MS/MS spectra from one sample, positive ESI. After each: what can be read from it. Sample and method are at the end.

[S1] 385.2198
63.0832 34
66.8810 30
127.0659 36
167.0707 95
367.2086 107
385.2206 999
Ion formula probably C18H34NaO7+. Retention 2.1 min.
Peaks: m/z 385.2206 C18H34NaO7+ precursor; m/z 367.2086 C18H32NaO6+ (H2O lost); m/z 167.0707 C9H11O3+

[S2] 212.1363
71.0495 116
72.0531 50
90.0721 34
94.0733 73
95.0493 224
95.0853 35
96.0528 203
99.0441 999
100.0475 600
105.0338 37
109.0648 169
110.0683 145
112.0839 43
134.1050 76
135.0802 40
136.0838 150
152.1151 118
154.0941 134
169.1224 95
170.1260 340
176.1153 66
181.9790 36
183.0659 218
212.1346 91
Ion formula C12H19O3+; adduct and structure open. What was isolated is the M+1 isotope of that ion. Retention 2.1 min.

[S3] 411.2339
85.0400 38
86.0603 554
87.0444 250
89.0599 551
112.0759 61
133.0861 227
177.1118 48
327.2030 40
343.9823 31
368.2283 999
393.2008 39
Ranked ion formulas (unconfirmed): C17H35N2O9+ 0.67. Under C17H35N2O9+: fragments: 368.2283 C16H34NO8+, 177.1118 C8H17O4+, 133.0861 C6H13O3+, 112.0759 C6H10NO+, 89.0599 C4H9O2+, 87.0444 C4H7O2+, 86.0603 C4H8NO+. Precursor loses HNCO to 368.2283. Retention 2.2 min.

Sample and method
Organism: Homo sapiens
MS platform: Q Exactive
Sample: method: C18 reverse phase, positive ESI, Q Exactive; material: skin swab; extract: ethanol-water (1:1); clinical group: Staphylococcus aureus device infection; treatment: bacteriophage therapy with antibiotics; time: day 5
Data set: Bacteriophage
